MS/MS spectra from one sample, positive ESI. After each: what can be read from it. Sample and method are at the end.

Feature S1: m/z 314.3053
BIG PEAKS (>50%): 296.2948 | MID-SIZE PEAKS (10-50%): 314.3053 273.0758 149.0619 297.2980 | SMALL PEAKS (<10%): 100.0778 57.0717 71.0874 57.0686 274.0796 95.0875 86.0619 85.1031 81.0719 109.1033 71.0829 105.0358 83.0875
The ion is C19H40NO2+. A better scan would help confirm this. RT 386 s.
Assigned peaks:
296.2948: C19H38NO+
314.3053: C19H40NO2+ precursor

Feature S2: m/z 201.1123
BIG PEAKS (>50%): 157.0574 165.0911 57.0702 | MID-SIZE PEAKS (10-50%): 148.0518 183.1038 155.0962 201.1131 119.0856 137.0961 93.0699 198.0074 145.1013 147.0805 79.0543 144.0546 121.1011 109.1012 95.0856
Ion C10H17O4+, likely [M+H]+ of C10H16O4; structure open. RT 388 s.

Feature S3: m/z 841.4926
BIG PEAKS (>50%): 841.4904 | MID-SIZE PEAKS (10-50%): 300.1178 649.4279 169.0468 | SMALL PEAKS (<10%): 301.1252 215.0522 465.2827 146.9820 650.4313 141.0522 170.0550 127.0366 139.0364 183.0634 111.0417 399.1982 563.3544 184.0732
Tentatively Roselipin 2B, CCC(C)CC(C)CC(C)C(OC1OC(COC(C)=O)C(O)C(O)C1O)C(C)C=C(C)C(O)C(C)C=C(C)C(O)C(C)C=C(C)C(=O)OCC(O)C(O)C(O)CO or a related isomer (C42H74O15, [M+Na]+). A better scan would help confirm this. RT 389 s.
Assigned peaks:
111.0417: C4H8NaO2+
127.0366: C4H8NaO3+
139.0364: C5H8NaO3+
141.0522: C5H10NaO3+
169.0468: C6H10NaO4+
183.0634: C7H12NaO4+
184.0732: C9H12O4+•
215.0522: C7H12NaO6+
301.1252: C12H22NaO7+
399.1982: C18H32NaO8+
465.2827: C24H42NaO7+
563.3544: C30H52NaO8+
649.4279: C35H62NaO9+
841.4904: C42H74NaO15+ precursor
Ranked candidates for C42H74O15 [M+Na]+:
Roselipin 2B, CCC(C)CC(C)CC(C)C(OC1OC(COC(C)=O)C(O)C(O)C1O)C(C)C=C(C)C(O)C(C)C=C(C)C(O)C(C)C=C(C)C(=O)OCC(O)C(O)C(O)CO: 61%
other: 39%

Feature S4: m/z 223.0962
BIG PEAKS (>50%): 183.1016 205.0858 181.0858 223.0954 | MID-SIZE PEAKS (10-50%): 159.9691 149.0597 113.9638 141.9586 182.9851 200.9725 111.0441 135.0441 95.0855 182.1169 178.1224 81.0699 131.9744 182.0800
Ion C12H15O4+, likely [M+H]+ of C12H14O4; structure open. RT 389 s.
Assigned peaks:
81.0699: C6H9+
95.0855: C7H11+
111.0441: C6H7O2+
135.0441: C8H7O2+
149.0597: C9H9O2+
181.0858: C10H13O3+
205.0858: C12H13O3+
223.0954: C12H15O4+ precursor

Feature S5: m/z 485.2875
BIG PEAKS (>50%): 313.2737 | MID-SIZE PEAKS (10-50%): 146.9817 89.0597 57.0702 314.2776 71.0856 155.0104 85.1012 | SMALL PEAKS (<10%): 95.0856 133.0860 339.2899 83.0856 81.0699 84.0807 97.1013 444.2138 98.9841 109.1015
A weak lead: LPG 16:0, C22H45O9P, [M+H]+. RT 390 s.
Assigned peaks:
57.0702: C4H9+
71.0856: C5H11+
81.0699: C6H9+
83.0856: C6H11+
85.1012: C6H13+
89.0597: C4H9O2+
95.0856: C7H11+
97.1013: C7H13+
98.9841: H4O4P+
109.1015: C8H13+
133.0860: C6H13O3+
155.0104: C3H8O5P+
313.2737: C19H37O3+
339.2899: C21H39O3+

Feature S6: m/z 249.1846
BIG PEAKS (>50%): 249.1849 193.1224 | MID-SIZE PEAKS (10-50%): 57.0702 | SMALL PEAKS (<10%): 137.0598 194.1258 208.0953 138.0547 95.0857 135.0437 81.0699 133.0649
[M+H]+ of C16H24O2, probably 3',5'-Bis(tert-butyl)-4'-hydroxyacetophenone, CC(=O)c1cc(C(C)(C)C)c(O)c(C(C)(C)C)c1. RT 390 s.
Assigned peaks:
57.0702: C4H9+ (*C(C)(C)C)
137.0598: C8H9O2+
193.1224: C12H17O2+ (*c1cc(C(C)=O)cc(C(C)(C)C)c1O)
249.1849: C16H25O2+ precursor
Ranked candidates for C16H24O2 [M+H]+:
3',5'-Bis(tert-butyl)-4'-hydroxyacetophenone, CC(=O)c1cc(C(C)(C)C)c(O)c(C(C)(C)C)c1: 74%
1-(3,5-ditert-butyl-2-hydroxyphenyl)ethanone, CC(=O)c1cc(C(C)(C)C)cc(C(C)(C)C)c1O: 3%
7-tert-butyl-2,2,8-trimethyl-3,4-dihydrochromen-6-ol, Cc1c2c(cc(O)c1C(C)(C)C)CCC(C)(C)O2: 3%
other: 20%

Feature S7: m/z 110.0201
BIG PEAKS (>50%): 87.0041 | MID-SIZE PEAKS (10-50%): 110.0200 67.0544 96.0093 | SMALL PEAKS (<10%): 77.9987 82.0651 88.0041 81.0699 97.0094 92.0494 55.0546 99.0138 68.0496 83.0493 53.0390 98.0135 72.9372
Reads as magnesium adduct ion (MgC2H4N3O+). A better scan would help confirm this. RT 391 s.

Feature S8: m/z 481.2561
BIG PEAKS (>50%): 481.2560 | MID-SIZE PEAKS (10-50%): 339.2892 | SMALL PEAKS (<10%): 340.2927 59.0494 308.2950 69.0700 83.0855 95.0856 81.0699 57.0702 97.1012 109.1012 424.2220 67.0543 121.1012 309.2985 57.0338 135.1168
The ion is C27H38NaO6+. Another ion of the same compound would help confirm this. RT 391 s.

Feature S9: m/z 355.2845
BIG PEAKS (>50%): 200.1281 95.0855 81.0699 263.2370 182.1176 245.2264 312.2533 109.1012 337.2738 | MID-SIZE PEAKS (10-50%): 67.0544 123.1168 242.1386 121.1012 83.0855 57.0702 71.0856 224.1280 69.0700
The ion is C21H39O4+. RT 391 s.
Assigned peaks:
57.0702: C4H9+
67.0544: C5H7+
69.0700: C5H9+
71.0856: C5H11+
81.0699: C6H9+
83.0855: C6H11+
95.0855: C7H11+
109.1012: C8H13+
121.1012: C9H13+
123.1168: C9H15+
245.2264: C18H29+
263.2370: C18H31O+
337.2738: C21H37O3+

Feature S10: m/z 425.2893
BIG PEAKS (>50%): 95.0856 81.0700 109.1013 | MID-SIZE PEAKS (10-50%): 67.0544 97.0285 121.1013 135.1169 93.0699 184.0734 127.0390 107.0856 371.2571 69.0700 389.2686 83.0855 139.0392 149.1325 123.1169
Precursor loses 2 H2O to 389.2686, 3 H2O to 371.2571. Tentative formulas, best first: C24H41O6+ 0.87. If C24H41O6+: peaks explained: 389.2686 C24H37O4+, 371.2571 C24H35O3+, 149.1325 C11H17+, 139.0392 C7H7O3+, 135.1169 C10H15+, 127.0390 C6H7O3+, 123.1169 C9H15+, 121.1013 C9H13+, 109.1013 C8H13+, 107.0856 C8H11+, 97.0285 C5H5O2+, 95.0856 C7H11+, 93.0699 C7H9+, 83.0855 C6H11+, 81.0700 C6H9+, 69.0700 C5H9+, 67.0544 C5H7+. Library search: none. RT 392 s.

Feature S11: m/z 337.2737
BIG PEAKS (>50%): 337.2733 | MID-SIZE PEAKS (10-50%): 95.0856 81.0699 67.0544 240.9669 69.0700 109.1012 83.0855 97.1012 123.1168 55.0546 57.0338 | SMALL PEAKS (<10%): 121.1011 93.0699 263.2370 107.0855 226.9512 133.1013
A weak lead: MG 18:2, C21H38O4, [M+H-H2O]+. RT 392 s.
Assigned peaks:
55.0546: C4H7+
57.0338: C3H5O+
67.0544: C5H7+
69.0700: C5H9+
81.0699: C6H9+
83.0855: C6H11+
93.0699: C7H9+
95.0856: C7H11+
97.1012: C7H13+
107.0855: C8H11+
109.1012: C8H13+
121.1011: C9H13+
123.1168: C9H15+
133.1013: C10H13+
263.2370: C18H31O+
337.2733: C21H37O3+ precursor

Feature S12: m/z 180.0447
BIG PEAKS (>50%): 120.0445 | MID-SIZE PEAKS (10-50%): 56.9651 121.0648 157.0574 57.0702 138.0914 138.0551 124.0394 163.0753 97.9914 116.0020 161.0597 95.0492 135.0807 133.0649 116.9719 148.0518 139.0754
No confident formula. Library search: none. RT 394 s.

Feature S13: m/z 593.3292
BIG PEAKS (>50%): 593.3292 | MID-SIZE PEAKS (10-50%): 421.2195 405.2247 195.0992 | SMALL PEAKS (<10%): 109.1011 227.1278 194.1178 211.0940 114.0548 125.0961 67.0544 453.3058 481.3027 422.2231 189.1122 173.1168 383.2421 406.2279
Tentative composition C30H50NaO10+. RT 394 s.
Assigned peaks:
67.0544: C5H7+
109.1011: C8H13+
125.0961: C8H13O+
173.1168: C9H17O3+
189.1122: C9H17O4+
195.0992: C9H16NaO3+
211.0940: C9H16NaO4+
227.1278: C12H19O4+
383.2421: C21H35O6+
405.2247: C21H34NaO6+
421.2195: C21H34NaO7+
453.3058: C22H45O9+
593.3292: C30H50NaO10+ precursor

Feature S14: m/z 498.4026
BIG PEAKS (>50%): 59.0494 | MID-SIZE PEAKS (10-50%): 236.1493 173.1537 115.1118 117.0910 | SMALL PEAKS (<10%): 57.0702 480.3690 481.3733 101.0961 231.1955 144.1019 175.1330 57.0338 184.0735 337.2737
Small ions: 173.1537 C10H21O2+, 117.0910 C6H13O2+, 115.1118 C7H15O+, 59.0494 C3H7O+, 57.0702 C4H9+. No confident formula. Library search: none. RT 395 s.

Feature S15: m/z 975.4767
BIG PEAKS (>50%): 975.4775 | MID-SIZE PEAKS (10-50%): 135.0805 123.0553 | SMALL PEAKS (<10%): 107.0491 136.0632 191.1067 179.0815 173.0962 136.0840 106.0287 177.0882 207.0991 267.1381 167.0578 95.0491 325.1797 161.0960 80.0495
Small ions: 135.0805 C9H11O+, 123.0553 C6H7N2O+, 107.0491 C7H7O+. No confident formula. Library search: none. RT 395 s.

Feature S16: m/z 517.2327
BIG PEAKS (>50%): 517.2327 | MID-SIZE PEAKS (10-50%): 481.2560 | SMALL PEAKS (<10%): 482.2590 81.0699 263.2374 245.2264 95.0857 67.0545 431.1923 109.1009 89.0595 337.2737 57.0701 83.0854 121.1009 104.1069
Ion C27H39ClNaO6+, likely [M+Na]+ of C27H39ClO6; structure open. RT 397 s.
Assigned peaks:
81.0699: C6H9+
245.2264: C18H29+
263.2374: C18H31O+
481.2560: C27H38NaO6+
517.2327: C27H39ClNaO6+ precursor

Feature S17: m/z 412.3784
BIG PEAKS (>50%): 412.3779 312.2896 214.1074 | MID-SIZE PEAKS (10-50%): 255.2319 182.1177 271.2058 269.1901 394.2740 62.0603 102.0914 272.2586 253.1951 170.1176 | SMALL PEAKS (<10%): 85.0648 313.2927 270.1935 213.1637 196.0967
Tentative composition C25H50NO3+. RT 398 s.
Assigned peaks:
62.0603: C2H8NO+
85.0648: C5H9O+
102.0914: C5H12NO+
170.1176: C9H16NO2+
182.1177: C10H16NO2+
213.1637: C16H21+
255.2319: C16H31O2+
272.2586: C16H34NO2+
312.2896: C19H38NO2+
412.3779: C25H50NO3+ precursor
Ranked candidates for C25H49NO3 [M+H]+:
CCCCCCCCCCCCCC(=O)OCCN1C(C)(C)CC(O)CC1(C)C (in silico): 15%
other: 85%

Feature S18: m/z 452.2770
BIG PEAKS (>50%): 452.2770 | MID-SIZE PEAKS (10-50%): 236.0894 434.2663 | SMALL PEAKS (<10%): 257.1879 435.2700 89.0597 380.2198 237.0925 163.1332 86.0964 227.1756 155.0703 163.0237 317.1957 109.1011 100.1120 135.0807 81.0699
Tentatively Antibiotic PF 1052, CCC(C)C1C(=O)C(=C(O)C2C3C(C)CC(C)CC3C=CC2C2(C)OC2C)C(=O)N1C or a related isomer (C26H39NO4, [M+Na]+). Class: Pyrrolidines. RT 398 s.
Assigned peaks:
81.0699: C6H9+
86.0964: C5H12N+
100.1120: C6H14N+
109.1011: C8H13+
135.0807: C9H11O+
155.0703: C8H11O3+
163.1332: C8H19O3+
236.0894: C10H15NNaO4+
257.1879: C16H26NaO+
380.2198: C22H31NNaO3+
434.2663: C26H37NNaO3+
452.2770: C26H39NNaO4+ precursor
Ranked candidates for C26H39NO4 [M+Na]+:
Antibiotic PF 1052, CCC(C)C1C(=O)C(=C(O)C2C3C(C)CC(C)CC3C=CC2C2(C)OC2C)C(=O)N1C: 53%
C=C(C(C)O)C1C=CC2CC(C)CC(C)C2C1C(O)=C1C(=O)C(C(C)CC)N(C)C1=O: 4%
Trichobotrysin A, CCC(C)C1C(=O)C(=C(O)C2C3C(C)CCCC3C=C(C)C2C2(C)OC2C)C(=O)N1C: 4%
other: 39%

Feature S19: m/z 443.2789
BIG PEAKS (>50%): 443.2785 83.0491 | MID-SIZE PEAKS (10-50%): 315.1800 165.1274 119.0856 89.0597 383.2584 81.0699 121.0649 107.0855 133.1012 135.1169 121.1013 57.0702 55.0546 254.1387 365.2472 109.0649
Tentative composition C27H39O5+. RT 399 s.
Assigned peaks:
55.0546: C4H7+
57.0702: C4H9+
81.0699: C6H9+
83.0491: C5H7O+
107.0855: C8H11+
109.0649: C7H9O+
119.0856: C9H11+
121.0649: C8H9O+
121.1013: C9H13+
133.1012: C10H13+
135.1169: C10H15+
165.1274: C11H17O+
365.2472: C25H33O2+
383.2584: C25H35O3+
443.2785: C27H39O5+ precursor

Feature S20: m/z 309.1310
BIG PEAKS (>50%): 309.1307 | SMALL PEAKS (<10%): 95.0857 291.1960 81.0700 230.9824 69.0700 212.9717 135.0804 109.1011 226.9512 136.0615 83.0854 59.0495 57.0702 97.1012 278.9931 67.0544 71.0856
Tentative composition C14H22NaO6+. A better scan would help confirm this. RT 399 s.
Assigned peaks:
57.0702: C4H9+
59.0495: C3H7O+
67.0544: C5H7+
69.0700: C5H9+
71.0856: C5H11+
81.0700: C6H9+
83.0854: C6H11+
95.0857: C7H11+
97.1012: C7H13+
109.1011: C8H13+
135.0804: C9H11O+
309.1307: C14H22NaO6+ precursor

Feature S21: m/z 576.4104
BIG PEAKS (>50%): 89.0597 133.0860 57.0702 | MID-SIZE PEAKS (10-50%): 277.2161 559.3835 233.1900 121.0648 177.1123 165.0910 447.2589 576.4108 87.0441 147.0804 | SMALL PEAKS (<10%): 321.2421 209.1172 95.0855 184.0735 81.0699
[M+NH4]+ of C30H54O9; best candidate, uncertain: Anapoe-X-114, CC(C)(C)CC(C)(C)c1ccc(OCCOCCOCCOCCOCCOCCOCCOCCO)cc1. RT 400 s.
Assigned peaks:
57.0702: C4H9+
81.0699: C6H9+
87.0441: C4H7O2+
89.0597: C4H9O2+
95.0855: C7H11+
121.0648: C8H9O+
133.0860: C6H13O3+
147.0804: C10H11O+
165.0910: C10H13O2+
177.1123: C8H17O4+
209.1172: C12H17O3+
233.1900: C16H25O+
277.2161: C18H29O2+
447.2589: C22H39O9+
559.3835: C30H55O9+
576.4108: C30H58NO9+ precursor
Ranked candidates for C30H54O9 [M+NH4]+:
Anapoe-X-114, CC(C)(C)CC(C)(C)c1ccc(OCCOCCOCCOCCOCCOCCOCCOCCO)cc1: 53%
CCCCCCCCc1ccc(OCCOCCOCCOCCOCCOCCOCCOCCO)cc1: 11%
other: 36%

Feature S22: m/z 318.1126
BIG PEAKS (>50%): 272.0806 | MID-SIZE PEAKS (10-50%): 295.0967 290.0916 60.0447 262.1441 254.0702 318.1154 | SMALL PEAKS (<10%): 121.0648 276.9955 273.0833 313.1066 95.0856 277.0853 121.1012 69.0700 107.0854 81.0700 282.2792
Small ions: 121.1012 C9H13+, 121.0648 C8H9O+, 107.0854 C8H11+, 95.0856 C7H11+, 81.0700 C6H9+, 69.0700 C5H9+, 60.0447 C2H6NO+. No confident formula. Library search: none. RT 400 s.

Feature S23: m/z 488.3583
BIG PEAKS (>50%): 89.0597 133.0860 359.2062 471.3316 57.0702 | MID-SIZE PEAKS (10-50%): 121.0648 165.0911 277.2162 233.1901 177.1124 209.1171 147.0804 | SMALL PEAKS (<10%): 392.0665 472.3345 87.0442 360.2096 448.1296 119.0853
[M+NH4]+ of C26H46O7, probably CC(C)(C)CC(C)(C)c1ccc(OCCOCCOCCOCCOCCOCCO)cc1. Class: Benzene and substituted derivatives. RT 400 s.
Assigned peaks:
57.0702: C4H9+ (*C(C)(C)C)
87.0442: C4H7O2+
119.0853: C9H11+
121.0648: C8H9O+
147.0804: C10H11O+
165.0911: C10H13O2+
209.1171: C12H17O3+
233.1901: C16H25O+ (*CCOc1ccc(C(C)(C)CC(C)(C)C)cc1)
359.2062: C18H31O7+ (*c1ccc(OCCOCCOCCOCCOCCOCCO)cc1)
471.3316: C26H47O7+
Ranked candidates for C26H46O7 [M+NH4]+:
CC(C)(C)CC(C)(C)c1ccc(OCCOCCOCCOCCOCCOCCO)cc1: 78%
other: 22%

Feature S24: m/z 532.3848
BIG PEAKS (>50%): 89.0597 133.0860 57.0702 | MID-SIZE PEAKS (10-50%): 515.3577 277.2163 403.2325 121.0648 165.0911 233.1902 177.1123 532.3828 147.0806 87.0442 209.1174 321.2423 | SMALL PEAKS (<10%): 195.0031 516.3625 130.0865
[M+NH4]+ of C28H50O8, probably CC(C)(C)CC(C)(C)c1ccc(OCCOCCOCCOCCOCCOCCOCCO)cc1. RT 401 s.
Assigned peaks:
57.0702: C4H9+ (*C(C)(C)C)
87.0442: C4H7O2+
121.0648: C8H9O+
147.0806: C10H11O+
165.0911: C10H13O2+
209.1174: C12H17O3+
233.1902: C16H25O+ (*CCOc1ccc(C(C)(C)CC(C)(C)C)cc1)
277.2163: C18H29O2+ (*CCOCCOc1ccc(C(C)(C)CC(C)(C)C)cc1)
403.2325: C20H35O8+ (*c1ccc(OCCOCCOCCOCCOCCOCCOCCO)cc1)
515.3577: C28H51O8+
532.3828: C28H54NO8+ precursor
Ranked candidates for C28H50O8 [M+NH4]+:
CC(C)(C)CC(C)(C)c1ccc(OCCOCCOCCOCCOCCOCCOCCO)cc1: 74%
other: 26%

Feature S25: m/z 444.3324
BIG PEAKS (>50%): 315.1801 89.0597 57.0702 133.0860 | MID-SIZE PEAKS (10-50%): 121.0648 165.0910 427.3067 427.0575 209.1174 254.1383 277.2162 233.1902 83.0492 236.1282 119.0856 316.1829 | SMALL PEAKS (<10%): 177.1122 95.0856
[M+NH4]+ of C24H42O6, probably CC(C)(C)CC(C)(C)c1ccc(OCCOCCOCCOCCOCCO)cc1. Class: Benzene and substituted derivatives. RT 401 s.
Assigned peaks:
57.0702: C4H9+ (*C(C)(C)C)
83.0492: C5H7O+
95.0856: C7H11+
119.0856: C9H11+
121.0648: C8H9O+
165.0910: C10H13O2+
209.1174: C12H17O3+
233.1902: C16H25O+ (*CCOc1ccc(C(C)(C)CC(C)(C)C)cc1)
236.1282: C13H18NO3+
315.1801: C16H27O6+ (*c1ccc(OCCOCCOCCOCCOCCO)cc1)
427.3067: C24H43O6+
Ranked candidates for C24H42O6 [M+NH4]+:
CC(C)(C)CC(C)(C)c1ccc(OCCOCCOCCOCCOCCO)cc1: 74%
other: 26%

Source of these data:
Acquired on: Q Exactive
Method: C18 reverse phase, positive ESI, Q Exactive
Run type: blank
Data set: Chemical and Genetic Fungal Diversity
Keywords: LCMS, ALTERNARIA
